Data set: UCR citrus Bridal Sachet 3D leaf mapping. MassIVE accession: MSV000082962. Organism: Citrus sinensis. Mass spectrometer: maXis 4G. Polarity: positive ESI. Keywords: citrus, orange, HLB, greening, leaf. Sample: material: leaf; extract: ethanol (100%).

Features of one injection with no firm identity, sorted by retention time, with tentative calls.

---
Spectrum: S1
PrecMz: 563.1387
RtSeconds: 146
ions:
  177.055: 1.000  # C10H9O3+
  145.026: 0.181
  178.056: 0.131
  207.069: 0.080
  117.033: 0.055  # C8H5O+
  295.096: 0.049  # C18H15O4+
  377.144: 0.048
  163.029: 0.046
  296.113: 0.043
  498.493: 0.043
  561.312: 0.043
  149.058: 0.042  # C9H9O2+
  323.082: 0.042
  248.142: 0.041
  309.230: 0.041
  268.134: 0.040
  366.112: 0.040
  235.043: 0.038
Result: Tentative composition C26H27O14+. Estimated probability 0.61.
Possible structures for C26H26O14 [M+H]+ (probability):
  0.19 COc1cc(C=CC(=O)OC(C(=O)O)C(O)C(OC(=O)C=Cc2ccc(O)c(OC)c2)C(O)C(=O)O)ccc1O
  0.81 something else

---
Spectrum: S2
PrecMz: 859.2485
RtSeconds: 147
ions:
  303.085: 1.000  # C16H15O6+
  304.090: 0.195
  195.027: 0.194  # C9H7O5+
  177.054: 0.163  # C10H9O3+
  551.142: 0.145
  345.093: 0.140
  431.131: 0.119  # C22H23O9+
  127.038: 0.087  # C6H7O3+
  145.050: 0.084  # C6H9O4+
  263.051: 0.068
  153.017: 0.067  # C7H5O4+
  179.034: 0.067  # C9H7O4+
  679.191: 0.067  # C24H39O22+ loss of C13H8O
  159.026: 0.060
  327.088: 0.060  # C18H15O6+
  219.030: 0.059
  245.050: 0.059  # C6H13O10+
  261.044: 0.056  # C6H13O11+
Result: Likely formula C37H46O23 ([M+H]+, ion C37H47O23+). Estimated probability 0.81.

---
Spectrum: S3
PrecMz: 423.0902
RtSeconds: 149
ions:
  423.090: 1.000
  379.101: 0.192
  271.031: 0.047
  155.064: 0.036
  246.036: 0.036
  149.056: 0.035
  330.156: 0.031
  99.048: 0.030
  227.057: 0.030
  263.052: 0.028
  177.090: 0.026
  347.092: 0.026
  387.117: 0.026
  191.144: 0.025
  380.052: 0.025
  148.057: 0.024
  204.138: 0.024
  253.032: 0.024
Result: Tentative composition C17H20NaO11+. This scan alone may not settle the call.

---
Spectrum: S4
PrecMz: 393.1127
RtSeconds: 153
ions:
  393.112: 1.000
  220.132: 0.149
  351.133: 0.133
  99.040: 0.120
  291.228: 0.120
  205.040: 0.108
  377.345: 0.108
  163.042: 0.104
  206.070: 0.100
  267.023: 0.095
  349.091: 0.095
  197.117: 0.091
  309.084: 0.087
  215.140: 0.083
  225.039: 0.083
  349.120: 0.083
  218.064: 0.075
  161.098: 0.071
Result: Tentative composition C17H22NaO9+. This ion alone may not settle the call.

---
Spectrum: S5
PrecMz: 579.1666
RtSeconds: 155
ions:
  271.058: 1.000  # C15H11O5+
  433.111: 0.327  # C21H21O10+ loss of C6H10O4
  272.064: 0.200
  579.169: 0.138  # C27H31O14+ precursor
  273.068: 0.066
  434.108: 0.064
  129.053: 0.059  # C6H9O3+
  435.121: 0.045
  577.193: 0.040
  271.016: 0.036
  265.112: 0.035
  139.040: 0.029
  147.032: 0.029
  225.057: 0.028
  272.021: 0.026
  331.118: 0.025
  149.017: 0.024
  163.061: 0.024
Result: Tentatively Isorhoifolin, CC1OC(OCC2OC(Oc3cc(O)c4c(=O)cc(-c5ccc(O)cc5)oc4c3)C(O)C(O)C2O)C(O)C(O)C1O or a related isomer (C27H30O14, [M+H]+). Estimated probability 0.65.
Possible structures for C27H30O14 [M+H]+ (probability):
  0.65 Isorhoifolin, CC1OC(OCC2OC(Oc3cc(O)c4c(=O)cc(-c5ccc(O)cc5)oc4c3)C(O)C(O)C2O)C(O)C(O)C1O
  0.35 something else

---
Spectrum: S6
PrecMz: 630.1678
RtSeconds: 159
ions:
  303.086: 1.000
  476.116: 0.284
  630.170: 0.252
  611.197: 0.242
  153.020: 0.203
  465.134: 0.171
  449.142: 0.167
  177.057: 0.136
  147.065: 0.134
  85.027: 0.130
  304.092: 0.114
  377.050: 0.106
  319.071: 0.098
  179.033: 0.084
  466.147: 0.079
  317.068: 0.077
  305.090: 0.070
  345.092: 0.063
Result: Ranked ion formulas (unconfirmed): C26H32NO17+ (90% of fragment height).

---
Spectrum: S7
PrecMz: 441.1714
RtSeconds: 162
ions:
  441.172: 1.000  # C19H30NaO10+ precursor
  289.052: 0.267
  439.155: 0.096
  290.050: 0.059
  439.221: 0.048
  245.061: 0.035  # C8H14NaO7+ loss of C11H16O3
  199.150: 0.032
  149.050: 0.025
  153.132: 0.022
  192.004: 0.022
  398.168: 0.022
  409.143: 0.022  # C18H26NaO9+ loss of CH4O
  397.177: 0.020
  311.152: 0.019
  154.127: 0.018
  175.121: 0.018
  223.130: 0.018
  439.090: 0.018
Result: Tentative composition C19H30NaO10+. This scan alone may not settle the call. Estimated probability 0.85.

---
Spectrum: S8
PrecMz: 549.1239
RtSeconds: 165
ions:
  549.127: 1.000  # C25H25O14+ precursor
  343.079: 0.686  # C18H15O7+
  313.070: 0.500  # C17H13O6+
  373.080: 0.189
  531.112: 0.182  # C25H23O13+ loss of H2O
  344.086: 0.179
  427.103: 0.175
  409.087: 0.157  # C22H17O8+ loss of C3H8O6
  341.068: 0.150
  353.062: 0.143  # C19H13O7+ loss of C6H12O7
  295.700: 0.125
  138.023: 0.121
  325.069: 0.121  # C18H13O6+
  355.090: 0.121
  230.085: 0.118
  187.110: 0.114  # C13H15O+
  321.052: 0.111
  303.083: 0.107  # C16H15O6+
Result: Tentative composition C25H25O14+. Estimated probability 0.83.

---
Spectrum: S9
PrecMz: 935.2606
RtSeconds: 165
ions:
  303.084: 1.000  # C16H15O6+
  301.069: 0.743  # C16H13O6+
  630.176: 0.413
  667.151: 0.406
  153.016: 0.380  # C7H5O4+
  609.172: 0.267  # C17H37O23+
  465.134: 0.224
  685.163: 0.212
  377.052: 0.189
  476.115: 0.167
  630.667: 0.158
  395.071: 0.153
  503.085: 0.149
  304.087: 0.141
  668.156: 0.141
  449.134: 0.137
  359.031: 0.132
  258.054: 0.127
Result: The ion is C39H51O26+. This scan alone may not settle the call. Estimated probability 0.93.

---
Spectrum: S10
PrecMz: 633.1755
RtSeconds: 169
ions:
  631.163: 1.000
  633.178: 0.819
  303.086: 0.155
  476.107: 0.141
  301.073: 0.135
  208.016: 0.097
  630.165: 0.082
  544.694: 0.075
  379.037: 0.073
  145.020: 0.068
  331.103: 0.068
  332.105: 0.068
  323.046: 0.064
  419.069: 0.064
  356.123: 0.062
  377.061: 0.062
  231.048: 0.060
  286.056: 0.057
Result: The ion is C28H34NaO15+. This scan alone may not settle the call.

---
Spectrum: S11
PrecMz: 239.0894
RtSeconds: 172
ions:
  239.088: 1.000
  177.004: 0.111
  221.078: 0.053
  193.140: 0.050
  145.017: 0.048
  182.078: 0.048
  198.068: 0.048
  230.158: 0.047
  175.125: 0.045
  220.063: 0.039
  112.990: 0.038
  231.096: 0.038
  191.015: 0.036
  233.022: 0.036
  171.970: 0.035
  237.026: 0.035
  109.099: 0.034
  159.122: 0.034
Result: Losses from the precursor: H2O to 221.078, HPO3 to 159.122.

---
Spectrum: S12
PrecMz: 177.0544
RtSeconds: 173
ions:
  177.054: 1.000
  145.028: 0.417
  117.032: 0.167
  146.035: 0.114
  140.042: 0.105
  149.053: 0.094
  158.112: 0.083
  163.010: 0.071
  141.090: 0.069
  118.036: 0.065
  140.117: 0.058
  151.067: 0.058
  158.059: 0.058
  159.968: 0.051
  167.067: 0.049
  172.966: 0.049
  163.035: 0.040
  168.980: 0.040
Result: Tentative composition C10H9O3+. May be an in-source fragment.

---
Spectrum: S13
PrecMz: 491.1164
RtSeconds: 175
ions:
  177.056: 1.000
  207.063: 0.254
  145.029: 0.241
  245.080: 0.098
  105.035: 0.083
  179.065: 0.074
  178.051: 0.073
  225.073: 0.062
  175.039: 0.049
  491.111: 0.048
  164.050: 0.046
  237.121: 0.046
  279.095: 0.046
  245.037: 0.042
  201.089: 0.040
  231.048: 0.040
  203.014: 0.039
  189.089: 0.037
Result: Tentative composition C23H23O12+. This scan alone may not settle the call.

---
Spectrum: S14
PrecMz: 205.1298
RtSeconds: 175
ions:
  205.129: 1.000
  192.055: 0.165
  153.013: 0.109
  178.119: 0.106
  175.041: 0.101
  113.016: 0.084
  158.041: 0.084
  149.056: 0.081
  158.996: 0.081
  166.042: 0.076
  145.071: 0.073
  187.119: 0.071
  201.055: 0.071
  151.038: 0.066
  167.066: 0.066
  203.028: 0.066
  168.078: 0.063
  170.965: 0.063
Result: The ion is C10H18N2NaO+. This scan alone may not settle the call.

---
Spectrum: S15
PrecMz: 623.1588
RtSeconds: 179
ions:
  317.064: 1.000  # C16H13O7+
  207.064: 0.179  # C11H11O4+
  302.037: 0.128
  318.067: 0.109
  145.048: 0.090  # C6H9O4+
  127.036: 0.072
  175.037: 0.051
  274.047: 0.045
  272.012: 0.044
  208.071: 0.042
  302.074: 0.037
  560.158: 0.037
  246.050: 0.036
  369.111: 0.036
  347.031: 0.035
  409.163: 0.035
  305.104: 0.034
  369.096: 0.034
Result: Tentatively COc1cc(-c2oc3cc(O)cc(O)c3c(=O)c2OC2OC(COC(=O)CC(C)(O)CC(=O)O)C(O)C(O)C2O)ccc1O or a related isomer (C28H30O16, [M+H]+). Estimated probability 0.52.
Possible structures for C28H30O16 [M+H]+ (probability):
  0.23 COc1cc(-c2oc3cc(O)cc(O)c3c(=O)c2OC2OC(COC(=O)CC(C)(O)CC(=O)O)C(O)C(O)C2O)ccc1O
  0.77 something else

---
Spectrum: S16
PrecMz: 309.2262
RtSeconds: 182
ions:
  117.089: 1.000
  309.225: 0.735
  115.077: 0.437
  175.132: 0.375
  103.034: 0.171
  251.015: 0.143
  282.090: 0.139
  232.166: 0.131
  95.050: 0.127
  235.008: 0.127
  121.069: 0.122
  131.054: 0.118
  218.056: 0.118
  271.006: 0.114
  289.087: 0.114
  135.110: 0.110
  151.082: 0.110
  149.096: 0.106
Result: Tentative composition C15H33O6+. This scan alone may not settle the call. Some main peaks are unassigned, so the spectrum may be mixed.

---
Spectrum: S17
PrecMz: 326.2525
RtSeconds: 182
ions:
  309.227: 1.000  # C15H33O6+ loss of NH3
  117.090: 0.279  # C6H13O2+
  175.130: 0.184
  207.053: 0.146
  310.230: 0.136
  289.196: 0.133
  307.083: 0.109
  251.193: 0.105
  162.023: 0.095
  237.184: 0.092  # C15H25O2+ loss of H11NO4
  278.138: 0.092
  174.121: 0.088
  89.053: 0.075
  193.149: 0.075
  233.174: 0.075  # C12H25O4+ loss of C3H11NO2
  279.053: 0.075
  311.232: 0.075
  231.161: 0.071
Result: Likely formula C15H32O6 ([M+NH4]+, ion C15H36NO6+). Class: Organooxygen compounds. This scan alone may not settle the call. Estimated probability 0.93.
Possible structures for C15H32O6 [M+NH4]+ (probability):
  0.37 OCCCOCCCOCCCOCCCOCCCO
  0.14 PPG (5), CC(O)COC(C)COC(C)COC(C)COC(C)CO
  0.49 something else

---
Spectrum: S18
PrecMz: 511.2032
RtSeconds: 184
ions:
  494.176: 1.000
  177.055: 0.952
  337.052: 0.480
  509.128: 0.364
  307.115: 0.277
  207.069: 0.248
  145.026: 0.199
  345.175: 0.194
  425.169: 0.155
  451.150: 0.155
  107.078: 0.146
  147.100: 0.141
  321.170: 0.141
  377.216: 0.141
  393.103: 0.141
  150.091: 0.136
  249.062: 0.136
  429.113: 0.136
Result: Losses from the precursor: NH3 to 494.176. Ranked ion formulas (unconfirmed): C22H31N4O10+ (90% of fragment height); C25H32N2NaO8+ (90% of fragment height); C23H35N4O5S2+ (90% of fragment height).

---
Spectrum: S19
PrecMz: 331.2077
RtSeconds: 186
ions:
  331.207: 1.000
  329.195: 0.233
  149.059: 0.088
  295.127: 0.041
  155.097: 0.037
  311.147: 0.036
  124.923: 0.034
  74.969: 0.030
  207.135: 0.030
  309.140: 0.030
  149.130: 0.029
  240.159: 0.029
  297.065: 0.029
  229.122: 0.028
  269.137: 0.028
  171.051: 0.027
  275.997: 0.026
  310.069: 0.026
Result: Tentative composition C15H32NaO6+. This ion alone may not settle the call.

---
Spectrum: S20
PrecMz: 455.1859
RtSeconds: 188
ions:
  455.184: 1.000  # C20H32NaO10+ precursor
  369.151: 0.948
  453.203: 0.175
  133.102: 0.147
  409.283: 0.139
  444.158: 0.139
  452.194: 0.120
  178.058: 0.112
  137.093: 0.096  # C7H14NaO+
  122.072: 0.092
  343.135: 0.092
  381.022: 0.092
  167.068: 0.088
  213.143: 0.088
  337.133: 0.084
  361.115: 0.084  # C15H21O10+ loss of C5H11Na
  138.092: 0.076
  209.155: 0.076
Result: Likely formula C20H32O10 ([M+Na]+, ion C20H32NaO10+). This scan alone may not settle the call. Estimated probability 0.75.

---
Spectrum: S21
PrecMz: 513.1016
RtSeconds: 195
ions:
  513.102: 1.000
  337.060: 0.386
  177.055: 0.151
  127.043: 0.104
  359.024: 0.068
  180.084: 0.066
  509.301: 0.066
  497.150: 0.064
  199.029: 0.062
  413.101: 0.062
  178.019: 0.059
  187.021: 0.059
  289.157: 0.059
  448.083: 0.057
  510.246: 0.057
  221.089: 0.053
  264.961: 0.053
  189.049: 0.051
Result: Tentative composition C23H22NaO12+. This scan alone may not settle the call.

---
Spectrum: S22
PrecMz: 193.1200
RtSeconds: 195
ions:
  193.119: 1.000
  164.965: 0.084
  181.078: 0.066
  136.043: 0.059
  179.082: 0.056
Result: The ion is C10H18NaO2+. This ion alone may not settle the call.

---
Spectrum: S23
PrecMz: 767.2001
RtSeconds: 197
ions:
  317.066: 1.000  # C16H13O7+
  127.037: 0.284  # C6H7O3+
  271.076: 0.279  # C19H11O2+
  318.072: 0.226
  145.051: 0.166
  433.134: 0.127  # C18H25O12+
  289.093: 0.117  # C12H17O8+
  767.210: 0.093
  85.026: 0.086
  415.119: 0.061
  302.037: 0.055
  319.075: 0.054
  163.062: 0.048
  187.056: 0.047
  109.034: 0.044
  207.066: 0.044  # C11H11O4+
  349.110: 0.044  # C14H21O10+
  393.220: 0.041  # C29H29O+
Result: Likely formula C34H38O20 ([M+H]+, ion C34H39O20+). Estimated probability 0.84.
Possible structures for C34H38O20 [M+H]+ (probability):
  0.11 COc1cc(-c2oc3cc(O)cc(O)c3c(=O)c2OC2OC(COC(=O)CC(C)(O)CC(=O)O)C(O)C(O)C2OC2OC(C)C(=O)C(O)C2O)ccc1O (in silico)
  0.89 something else

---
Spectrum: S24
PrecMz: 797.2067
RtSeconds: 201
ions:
  347.074: 1.000  # C17H15O8+
  348.084: 0.361
  127.041: 0.281
  271.082: 0.265  # C12H15O7+
  103.041: 0.168
  451.147: 0.117  # C18H27O13+
  307.105: 0.107
  163.061: 0.105  # C6H11O5+
  145.048: 0.096  # C6H9O4+
  433.135: 0.090  # C18H25O12+
  145.035: 0.083
  289.088: 0.079  # C12H17O8+
  349.108: 0.078  # C21H17O5+
  332.049: 0.076
  351.082: 0.072
  97.031: 0.070
  397.110: 0.070  # C18H21O10+
  187.063: 0.067
Result: Likely formula C35H40O21 ([M+H]+, ion C35H41O21+). Estimated probability 0.84.

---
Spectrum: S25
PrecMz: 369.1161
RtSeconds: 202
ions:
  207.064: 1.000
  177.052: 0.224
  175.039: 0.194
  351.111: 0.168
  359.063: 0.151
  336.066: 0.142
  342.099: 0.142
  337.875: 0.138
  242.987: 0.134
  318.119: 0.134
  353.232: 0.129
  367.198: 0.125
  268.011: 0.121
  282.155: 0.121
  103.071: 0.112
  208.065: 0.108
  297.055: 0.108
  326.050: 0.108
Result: The ion is C17H21O9+. This scan alone may not settle the call. Some main peaks are unassigned, so the spectrum may be mixed.
